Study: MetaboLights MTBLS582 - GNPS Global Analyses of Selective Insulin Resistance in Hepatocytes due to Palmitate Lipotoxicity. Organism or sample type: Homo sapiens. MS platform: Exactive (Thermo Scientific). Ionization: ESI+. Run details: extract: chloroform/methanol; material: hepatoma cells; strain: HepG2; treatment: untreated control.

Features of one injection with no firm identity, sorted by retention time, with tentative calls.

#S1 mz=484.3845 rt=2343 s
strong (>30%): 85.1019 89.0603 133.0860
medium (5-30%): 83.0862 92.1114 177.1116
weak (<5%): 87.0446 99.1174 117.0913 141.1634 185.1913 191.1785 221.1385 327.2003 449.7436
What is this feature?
[M+NH4]+ of C24H50O8; a weak lead is CCCCCCCCCCOCCOCCOCCOCCOCCOCCOCCO or something close to it.
Fragment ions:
  m/z 83.0862 C6H11+
  m/z 85.1019 C6H13+
  m/z 89.0603 C4H9O2+
  m/z 133.0860 C6H13O3+
  m/z 141.1634 C10H21+
Possible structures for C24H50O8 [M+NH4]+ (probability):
  CCCCCCCCCCOCCOCCOCCOCCOCCOCCOCCO 0.53
  none of these 0.47

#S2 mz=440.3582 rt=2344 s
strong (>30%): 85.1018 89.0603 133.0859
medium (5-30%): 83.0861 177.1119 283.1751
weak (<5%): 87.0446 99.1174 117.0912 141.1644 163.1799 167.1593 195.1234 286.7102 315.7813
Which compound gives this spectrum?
[M+NH4]+ of C22H46O7; a weak lead is CCCCCCCCCCOCCOCCOCCOCCOCCOCCO or something close to it.
Fragment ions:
  m/z 83.0861 C6H11+
  m/z 85.1018 C6H13+
  m/z 89.0603 C4H9O2+
  m/z 133.0859 C6H13O3+
  m/z 177.1119 C8H17O4+
Possible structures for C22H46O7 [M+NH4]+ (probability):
  CCCCCCCCCCOCCOCCOCCOCCOCCOCCO 0.36
  CC(C)CCCCCCCOCCOCCOCCOCCOCCOCCO 0.06
  none of these 0.58

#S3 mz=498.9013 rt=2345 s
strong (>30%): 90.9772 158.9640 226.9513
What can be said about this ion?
Probably not a sample metabolite as such: salt cluster ion, C7H3O10F6Na6+.

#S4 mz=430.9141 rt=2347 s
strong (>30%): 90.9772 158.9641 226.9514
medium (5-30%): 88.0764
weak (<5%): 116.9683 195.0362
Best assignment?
Probably not a sample metabolite as such: salt cluster ion, C6H6O12Na7+.

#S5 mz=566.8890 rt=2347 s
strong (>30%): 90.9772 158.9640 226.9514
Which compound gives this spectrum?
Likely inorganic or metal-containing ion.

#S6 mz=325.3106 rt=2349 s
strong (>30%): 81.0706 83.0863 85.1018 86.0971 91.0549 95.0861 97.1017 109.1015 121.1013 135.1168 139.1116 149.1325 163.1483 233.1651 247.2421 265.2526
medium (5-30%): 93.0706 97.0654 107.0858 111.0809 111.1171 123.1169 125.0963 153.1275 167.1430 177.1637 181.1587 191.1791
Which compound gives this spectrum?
Small ions: 125.0963 C8H13O+, 123.1169 C9H15+, 121.1013 C9H13+, 111.1171 C8H15+, 111.0809 C7H11O+, 109.1015 C8H13+, 107.0858 C8H11+, 97.1017 C7H13+, 97.0654 C6H9O+, 95.0861 C7H11+, 93.0706 C7H9+, 91.0549 C7H7+, 86.0971 C5H12N+, 85.1018 C6H13+, 83.0863 C6H11+, 81.0706 C6H9+. Commonly read as 91.0549 (benzyl or tropylium), 86.0971 (leucine or isoleucine immonium), though other structures fit.

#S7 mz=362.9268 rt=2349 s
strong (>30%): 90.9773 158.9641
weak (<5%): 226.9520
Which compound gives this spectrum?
Probably not a sample metabolite as such: salt cluster ion, C5H5O10Na6+.

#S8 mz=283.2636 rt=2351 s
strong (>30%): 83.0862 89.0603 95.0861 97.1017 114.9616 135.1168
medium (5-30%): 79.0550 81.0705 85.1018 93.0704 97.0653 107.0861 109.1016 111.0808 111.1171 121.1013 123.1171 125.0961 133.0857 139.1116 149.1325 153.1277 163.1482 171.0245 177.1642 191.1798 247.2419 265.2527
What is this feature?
Composition C18H35O2+; not identified further.
Fragment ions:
  m/z 79.0550 C6H7+
  m/z 81.0705 C6H9+
  m/z 83.0862 C6H11+
  m/z 85.1018 C6H13+
  m/z 93.0704 C7H9+
  m/z 95.0861 C7H11+
  m/z 97.0653 C6H9O+
  m/z 97.1017 C7H13+
  m/z 107.0861 C8H11+
  m/z 109.1016 C8H13+
  m/z 111.0808 C7H11O+
  m/z 111.1171 C8H15+
  m/z 121.1013 C9H13+
  m/z 123.1171 C9H15+
  m/z 125.0961 C8H13O+
  m/z 135.1168 C10H15+
  m/z 139.1116 C9H15O+
  m/z 149.1325 C11H17+
  m/z 153.1277 C10H17O+
  m/z 265.2527 C18H33O+

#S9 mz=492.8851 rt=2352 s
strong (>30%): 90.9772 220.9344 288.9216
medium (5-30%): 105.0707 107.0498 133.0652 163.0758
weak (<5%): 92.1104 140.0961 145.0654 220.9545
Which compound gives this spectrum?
Likely inorganic or metal-containing ion. A better scan would help confirm this.

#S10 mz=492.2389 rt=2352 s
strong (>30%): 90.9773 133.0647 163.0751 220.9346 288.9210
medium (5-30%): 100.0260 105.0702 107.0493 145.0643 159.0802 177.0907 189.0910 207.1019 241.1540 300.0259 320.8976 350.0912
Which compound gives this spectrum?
Small ions: 107.0493 C7H7O+, 105.0702 C8H9+.

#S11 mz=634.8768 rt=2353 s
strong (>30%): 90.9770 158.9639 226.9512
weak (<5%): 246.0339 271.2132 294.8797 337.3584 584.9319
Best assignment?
Likely inorganic or metal-containing ion.

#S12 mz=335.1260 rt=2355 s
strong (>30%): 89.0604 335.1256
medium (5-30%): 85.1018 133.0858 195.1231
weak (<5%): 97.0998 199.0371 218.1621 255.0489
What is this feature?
Ion formula probably C19H20NaO4+. This ion alone may not settle the call.
Fragment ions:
  m/z 85.1018 C6H13+
  m/z 199.0371 C10H8NaO3+
  m/z 335.1256 precursor

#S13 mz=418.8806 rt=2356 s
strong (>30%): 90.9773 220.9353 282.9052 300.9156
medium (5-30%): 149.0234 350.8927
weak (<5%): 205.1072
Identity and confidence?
Likely inorganic or metal-containing ion.

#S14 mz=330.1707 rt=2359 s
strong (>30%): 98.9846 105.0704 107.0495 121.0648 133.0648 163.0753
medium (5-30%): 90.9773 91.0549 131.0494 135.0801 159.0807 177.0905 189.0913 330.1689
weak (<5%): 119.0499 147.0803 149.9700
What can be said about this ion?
[M+NH4]+ of C19H20O4; a weak lead is c1cc(OCC2CO2)ccc1Cc1ccc(OCC2CO2)cc1 or something close to it.
Fragment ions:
  m/z 91.0549 C7H7+
  m/z 105.0704 C8H9+
  m/z 107.0495 C7H7O+
  m/z 119.0499 C8H7O+
  m/z 121.0648 C8H9O+
  m/z 131.0494 C9H7O+
  m/z 133.0648 C9H9O+
  m/z 135.0801 C9H11O+
  m/z 147.0803 C10H11O+
  m/z 159.0807 C11H11O+
  m/z 163.0753 C10H11O2+
  m/z 189.0913 C12H13O2+
  m/z 330.1689 precursor
Possible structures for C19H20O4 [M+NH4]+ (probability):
  c1cc(OCC2CO2)ccc1Cc1ccc(OCC2CO2)cc1 0.18
  c1ccc(OCC2CO2)c(Cc2ccccc2OCC2CO2)c1 0.12
  c1ccc(OCC2CO2)c(Cc2ccc(OCC3CO3)cc2)c1 0.07
  none of these 0.63

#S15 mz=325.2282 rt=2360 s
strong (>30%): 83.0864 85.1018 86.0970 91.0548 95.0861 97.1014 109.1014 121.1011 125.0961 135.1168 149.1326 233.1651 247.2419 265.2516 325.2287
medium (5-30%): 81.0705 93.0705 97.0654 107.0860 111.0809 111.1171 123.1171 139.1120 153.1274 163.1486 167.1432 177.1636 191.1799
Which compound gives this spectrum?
[M]+ of C21H29N2O, probably Denatonium, CC[N+](CC)(CC(=O)Nc1c(C)cccc1C)Cc1ccccc1. A better scan would help confirm this.
Fragment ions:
  m/z 81.0705 C6H9+
  m/z 83.0864 C6H11+
  m/z 85.1018 C6H13+
  m/z 86.0970 C5H12N+
  m/z 91.0548 C7H7+ benzyl/tropylium
  m/z 93.0705 C7H9+
  m/z 95.0861 C7H11+
  m/z 97.0654 C6H9O+
  m/z 97.1014 C7H13+
  m/z 107.0860 C8H11+
  m/z 109.1014 C8H13+
  m/z 111.0809 C7H11O+
  m/z 111.1171 C8H15+
  m/z 121.1011 C9H13+
  m/z 123.1171 C9H15+
  m/z 125.0961 C8H13O+
  m/z 135.1168 C10H15+
  m/z 139.1120 C9H15O+
  m/z 149.1326 C11H17+
  m/z 153.1274 C10H17O+
  m/z 163.1486 C12H19+
  m/z 167.1432 C11H19O+
  m/z 177.1636 C13H21+
  m/z 191.1799 C14H23+
  m/z 233.1651 C14H21N2O+
  m/z 325.2287 precursor
Possible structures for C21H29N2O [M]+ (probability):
  Denatonium, CC[N+](CC)(CC(=O)Nc1c(C)cccc1C)Cc1ccccc1 0.86
  none of these 0.14

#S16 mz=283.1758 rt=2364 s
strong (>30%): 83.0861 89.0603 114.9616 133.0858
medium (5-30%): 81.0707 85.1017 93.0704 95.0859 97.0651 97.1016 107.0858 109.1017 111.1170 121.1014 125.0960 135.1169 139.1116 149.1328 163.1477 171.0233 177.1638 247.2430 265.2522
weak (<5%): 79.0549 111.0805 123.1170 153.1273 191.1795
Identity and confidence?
Ion formula probably C12H27O7+.
Fragment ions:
  m/z 81.0707 C6H9+
  m/z 83.0861 C6H11+
  m/z 85.1017 C6H13+
  m/z 89.0603 C4H9O2+
  m/z 93.0704 C7H9+
  m/z 95.0859 C7H11+
  m/z 97.0651 C6H9O+
  m/z 97.1016 C7H13+
  m/z 107.0858 C8H11+
  m/z 109.1017 C8H13+
  m/z 111.0805 C7H11O+
  m/z 111.1170 C8H15+
  m/z 121.1014 C9H13+
  m/z 123.1170 C9H15+
  m/z 125.0960 C8H13O+
  m/z 133.0858 C6H13O3+
  m/z 135.1169 C10H15+
  m/z 139.1116 C9H15O+
  m/z 149.1328 C11H17+
  m/z 153.1273 C10H17O+

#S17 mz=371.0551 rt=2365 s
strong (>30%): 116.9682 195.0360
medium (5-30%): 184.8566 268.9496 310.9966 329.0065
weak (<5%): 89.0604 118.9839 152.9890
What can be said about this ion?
Likely metal adduct ion.

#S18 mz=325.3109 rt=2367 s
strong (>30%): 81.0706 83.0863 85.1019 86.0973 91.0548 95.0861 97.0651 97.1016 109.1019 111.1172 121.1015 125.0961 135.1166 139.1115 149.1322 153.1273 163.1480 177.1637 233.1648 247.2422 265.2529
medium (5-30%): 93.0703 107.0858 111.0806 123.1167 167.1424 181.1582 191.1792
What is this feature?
Small ions: 121.1015 C9H13+, 111.1172 C8H15+, 111.0806 C7H11O+, 109.1019 C8H13+, 107.0858 C8H11+, 97.1016 C7H13+, 97.0651 C6H9O+, 95.0861 C7H11+, 93.0703 C7H9+, 91.0548 C7H7+, 86.0973 C5H12N+, 85.1019 C6H13+, 83.0863 C6H11+, 81.0706 C6H9+. Commonly read as 91.0548 (benzyl or tropylium), 86.0973 (leucine or isoleucine immonium), though other structures fit.

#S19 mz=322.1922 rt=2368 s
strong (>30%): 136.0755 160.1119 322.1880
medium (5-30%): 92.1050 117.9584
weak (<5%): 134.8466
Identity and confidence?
[M]+ of C20H24N3O; a weak lead is Basic yellow 28, COc1ccc(N(C)N=CC2=[N+](C)c3ccccc3C2(C)C)cc1 or something close to it.
Fragment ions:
  m/z 136.0755 C8H10NO+
  m/z 160.1119 C11H14N+
Possible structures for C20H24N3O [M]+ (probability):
  Basic yellow 28, COc1ccc(N(C)N=CC2=[N+](C)c3ccccc3C2(C)C)cc1 0.46
  none of these 0.54
